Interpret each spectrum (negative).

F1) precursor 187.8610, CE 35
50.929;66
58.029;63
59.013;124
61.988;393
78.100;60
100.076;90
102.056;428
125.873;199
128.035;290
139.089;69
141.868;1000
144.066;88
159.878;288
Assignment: Reads as inorganic or metal-containing ion. (p = 0.80) The spectrum may be mixed. RT 123 s.

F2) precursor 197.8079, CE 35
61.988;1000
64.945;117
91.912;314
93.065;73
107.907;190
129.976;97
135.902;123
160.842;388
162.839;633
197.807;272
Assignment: Reads as inorganic or metal-containing ion. This scan alone may not settle the call. (p = 0.65) The spectrum may be mixed. RT 123 s.

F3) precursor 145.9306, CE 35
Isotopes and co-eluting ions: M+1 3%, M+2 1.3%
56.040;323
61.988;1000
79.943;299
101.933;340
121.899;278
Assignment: Reads as inorganic or metal-containing ion. (p = 0.65). RT 124 s.

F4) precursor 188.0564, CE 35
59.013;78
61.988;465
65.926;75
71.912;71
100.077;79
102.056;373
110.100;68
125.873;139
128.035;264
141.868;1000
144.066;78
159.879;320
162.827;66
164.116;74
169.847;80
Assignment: The ion is C7H10NO5-. Some main peaks are unassigned, so the spectrum may be mixed. The spectrum may be mixed. RT 124 s.

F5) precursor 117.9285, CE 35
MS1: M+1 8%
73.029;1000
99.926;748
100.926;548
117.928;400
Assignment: Reads as inorganic or metal-containing ion. This scan alone may not settle the call. (p = 0.78). RT 125 s.

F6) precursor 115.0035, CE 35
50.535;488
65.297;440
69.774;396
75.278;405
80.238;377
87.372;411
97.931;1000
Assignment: The ion is C4H3O4-. This scan alone may not settle the call. Some main peaks are unassigned, so the spectrum may be mixed. The spectrum may be mixed. RT 125 s.

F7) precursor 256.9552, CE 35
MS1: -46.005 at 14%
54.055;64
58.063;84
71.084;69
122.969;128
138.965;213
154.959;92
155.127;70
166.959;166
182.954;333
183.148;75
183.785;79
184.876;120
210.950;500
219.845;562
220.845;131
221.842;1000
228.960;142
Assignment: Reads as inorganic or metal-containing ion. (p = 0.80). RT 125 s.

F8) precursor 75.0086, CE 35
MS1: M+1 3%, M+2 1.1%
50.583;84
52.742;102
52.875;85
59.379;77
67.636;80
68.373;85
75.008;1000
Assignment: The ion is C2H3O3-. This scan alone may not settle the call. RT 126 s.

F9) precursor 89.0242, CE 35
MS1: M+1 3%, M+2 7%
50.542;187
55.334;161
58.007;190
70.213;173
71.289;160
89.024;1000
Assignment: The ion is C3H5O3-. This scan alone may not settle the call. RT 126 s.

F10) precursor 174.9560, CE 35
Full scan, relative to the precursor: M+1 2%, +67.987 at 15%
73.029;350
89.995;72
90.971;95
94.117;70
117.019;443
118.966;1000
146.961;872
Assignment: Reads as calcium adduct ion (CaC3H3O6-). (p = 0.89). RT 126 s.

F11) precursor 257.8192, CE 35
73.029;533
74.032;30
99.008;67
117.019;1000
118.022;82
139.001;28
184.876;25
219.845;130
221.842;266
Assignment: Reads as inorganic or metal-containing ion. This scan alone may not settle the call. (p = 0.78). RT 128 s.

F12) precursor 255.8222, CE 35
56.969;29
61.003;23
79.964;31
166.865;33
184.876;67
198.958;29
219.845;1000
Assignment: Reads as inorganic or metal-containing ion. This scan alone may not settle the call. (p = 0.78). RT 128 s.

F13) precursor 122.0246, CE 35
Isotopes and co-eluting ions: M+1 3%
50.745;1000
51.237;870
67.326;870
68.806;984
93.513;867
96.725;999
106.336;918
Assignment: Tentative composition C6H4NO2-. This scan alone may not settle the call. Some main peaks are unassigned, so the spectrum may be mixed. RT 128 s.

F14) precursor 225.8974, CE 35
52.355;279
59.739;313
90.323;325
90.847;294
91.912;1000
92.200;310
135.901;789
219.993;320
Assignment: Reads as inorganic or metal-containing ion. This scan alone may not settle the call. (p = 0.78). RT 128 s.

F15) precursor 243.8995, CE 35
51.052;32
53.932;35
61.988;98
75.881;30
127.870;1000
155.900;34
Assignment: Reads as inorganic or metal-containing ion. This scan alone may not settle the call. (p = 0.78) The spectrum may be mixed. RT 128 s.

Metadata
Organism: Vibrio cholerae
Mass spectrometer: Thermo Fusion Orbitrap
Run details: strain: N16961 background; material: bacterial cells; method: rp neg; sample source: Bacterial origin; factor: mutanat
Dataset: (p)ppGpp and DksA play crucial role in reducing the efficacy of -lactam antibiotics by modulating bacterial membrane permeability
